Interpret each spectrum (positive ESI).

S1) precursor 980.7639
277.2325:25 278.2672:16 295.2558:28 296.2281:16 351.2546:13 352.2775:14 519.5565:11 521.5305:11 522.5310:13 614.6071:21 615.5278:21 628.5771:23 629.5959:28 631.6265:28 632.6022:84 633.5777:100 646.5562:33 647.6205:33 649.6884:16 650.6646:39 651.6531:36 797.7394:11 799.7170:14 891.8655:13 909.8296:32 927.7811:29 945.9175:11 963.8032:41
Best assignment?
Tentative composition C57H104NO11+. What was isolated is the M+2 isotope of that ion. Elutes at 49.5 min.

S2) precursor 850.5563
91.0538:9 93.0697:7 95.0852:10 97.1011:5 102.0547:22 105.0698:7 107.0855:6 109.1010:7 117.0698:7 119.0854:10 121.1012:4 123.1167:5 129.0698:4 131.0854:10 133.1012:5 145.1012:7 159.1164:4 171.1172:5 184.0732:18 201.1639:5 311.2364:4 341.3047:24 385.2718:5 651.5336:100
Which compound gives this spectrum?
Ion formula C47H81NO10P+; adduct and structure open. Elutes at 50.9 min.

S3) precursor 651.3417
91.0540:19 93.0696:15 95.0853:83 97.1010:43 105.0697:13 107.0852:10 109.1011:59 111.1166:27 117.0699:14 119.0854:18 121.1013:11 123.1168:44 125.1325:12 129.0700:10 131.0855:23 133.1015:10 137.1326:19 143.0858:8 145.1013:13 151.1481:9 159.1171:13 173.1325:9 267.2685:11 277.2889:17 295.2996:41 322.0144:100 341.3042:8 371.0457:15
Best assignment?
Candidate ion formulas, none certain: C40H47N2O6+, score 0.15. Small ions: 123.1168 C9H15+, 109.1011 C8H13+, 95.0853 C7H11+. Elutes at 51.5 min.

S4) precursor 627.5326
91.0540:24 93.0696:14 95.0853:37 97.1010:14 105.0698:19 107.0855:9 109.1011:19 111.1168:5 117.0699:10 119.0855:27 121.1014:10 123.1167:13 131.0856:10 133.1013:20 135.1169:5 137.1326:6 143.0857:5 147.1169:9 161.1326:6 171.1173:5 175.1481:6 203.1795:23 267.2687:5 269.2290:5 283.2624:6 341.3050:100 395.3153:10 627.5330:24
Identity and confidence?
Tentative composition C41H71O4+. Elutes at 51.9 min.

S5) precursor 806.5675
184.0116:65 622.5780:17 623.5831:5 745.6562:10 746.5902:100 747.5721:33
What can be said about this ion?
Tentative composition C46H81NO8P+. This scan alone may not settle the call. Elutes at 52.4 min.

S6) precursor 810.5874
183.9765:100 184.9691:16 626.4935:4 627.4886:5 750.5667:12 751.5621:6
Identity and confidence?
Tentative composition C46H83NO8P+. What was isolated is the M+2 isotope of that ion. (p = 0.55). Elutes at 53.9 min.

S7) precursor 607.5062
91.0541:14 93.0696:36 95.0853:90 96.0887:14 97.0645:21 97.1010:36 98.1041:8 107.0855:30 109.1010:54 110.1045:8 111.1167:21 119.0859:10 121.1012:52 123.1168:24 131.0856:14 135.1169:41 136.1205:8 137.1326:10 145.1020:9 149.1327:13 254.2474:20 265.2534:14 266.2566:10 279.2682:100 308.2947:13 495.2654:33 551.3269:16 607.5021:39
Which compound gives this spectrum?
Tentative composition C41H67O3+. Elutes at 54.7 min.

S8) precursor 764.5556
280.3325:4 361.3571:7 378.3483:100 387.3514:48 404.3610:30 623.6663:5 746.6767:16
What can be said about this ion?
A weak lead: PC 36:4, C44H80NO8P, [M+H-H2O]+. This scan alone may not settle the call. (p = 0.63). Elutes at 57.0 min.

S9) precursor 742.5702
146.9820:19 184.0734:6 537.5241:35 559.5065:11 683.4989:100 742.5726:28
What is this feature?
Likely formula C40H82NO7P ([M+Na]+, ion C40H82NNaO7P+). (p = 0.95). Elutes at 57.0 min.

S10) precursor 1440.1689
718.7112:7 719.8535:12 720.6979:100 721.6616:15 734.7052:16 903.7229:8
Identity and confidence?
Ion formula C80H165N2O14P2+; adduct and structure open. This ion alone may not settle the call. Much of the strong signal is not assigned to this ion. Elutes at 57.0 min.

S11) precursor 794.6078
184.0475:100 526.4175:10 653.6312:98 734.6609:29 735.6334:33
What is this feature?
Tentative composition C46H85NO7P+. This scan alone may not settle the call. Elutes at 57.4 min.

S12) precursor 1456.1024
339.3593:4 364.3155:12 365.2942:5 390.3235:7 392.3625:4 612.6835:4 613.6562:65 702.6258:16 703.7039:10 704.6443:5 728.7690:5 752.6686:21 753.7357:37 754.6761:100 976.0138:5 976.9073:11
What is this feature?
Ion formula C82H157N2O14P2+; adduct and structure open. This ion alone may not settle the call. Much of the strong signal is not assigned to this ion. Elutes at 57.7 min.

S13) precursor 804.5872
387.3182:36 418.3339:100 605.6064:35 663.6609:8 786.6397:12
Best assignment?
Ion formula C47H83NO7P+; adduct and structure open. This scan alone may not settle the call. Elutes at 58.5 min.

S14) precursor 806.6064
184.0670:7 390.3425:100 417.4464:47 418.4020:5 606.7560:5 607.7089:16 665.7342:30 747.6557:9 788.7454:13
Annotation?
Tentative composition C47H85NO7P+. This scan alone may not settle the call. (p = 0.90). Elutes at 59.9 min.

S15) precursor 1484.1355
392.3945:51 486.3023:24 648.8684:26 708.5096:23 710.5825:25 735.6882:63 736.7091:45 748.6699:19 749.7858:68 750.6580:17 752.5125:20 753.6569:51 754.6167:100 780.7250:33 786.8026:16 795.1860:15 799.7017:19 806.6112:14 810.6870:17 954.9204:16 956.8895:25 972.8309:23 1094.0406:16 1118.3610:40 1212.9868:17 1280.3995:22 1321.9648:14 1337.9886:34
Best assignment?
Tentative composition C84H161N2O14P2+. This ion alone may not settle the call. Much of the strong signal is not assigned to this ion. Elutes at 60.3 min.

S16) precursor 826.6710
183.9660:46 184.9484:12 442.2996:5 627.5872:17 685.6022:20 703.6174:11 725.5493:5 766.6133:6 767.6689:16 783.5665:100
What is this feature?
Tentative composition C48H92NO9+. This scan alone may not settle the call. Much of the strong signal is not assigned to this ion. Elutes at 60.3 min.

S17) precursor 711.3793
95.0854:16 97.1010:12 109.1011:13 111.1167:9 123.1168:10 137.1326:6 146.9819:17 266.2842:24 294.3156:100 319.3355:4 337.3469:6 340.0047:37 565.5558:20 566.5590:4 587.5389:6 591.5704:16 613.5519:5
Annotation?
Small ions: 109.1011 C8H13+, 97.1010 C7H13+, 95.0854 C7H11+. Elutes at 60.9 min.

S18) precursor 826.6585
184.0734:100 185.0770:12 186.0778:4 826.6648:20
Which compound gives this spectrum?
A weak lead: PC O-40:4, C48H90NO7P, [M+H]+. What was isolated is the M+2 isotope of that ion. (p = 0.68). Elutes at 61.3 min.

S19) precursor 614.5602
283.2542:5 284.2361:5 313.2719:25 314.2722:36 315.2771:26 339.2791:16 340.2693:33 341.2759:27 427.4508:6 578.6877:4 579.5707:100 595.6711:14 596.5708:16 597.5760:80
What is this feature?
Tentative composition C37H74NO5+. What was isolated is the M+2 isotope of that ion. Elutes at 61.4 min.

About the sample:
Source: Homo sapiens
Instrument: LTQ Orbitrap Velos
Sample metadata: method: lipidomics, positive mode; material: Calu-3 2B4 cells; treatment: MERS-CoV delta16 mutant infection; time: 0 hours
Data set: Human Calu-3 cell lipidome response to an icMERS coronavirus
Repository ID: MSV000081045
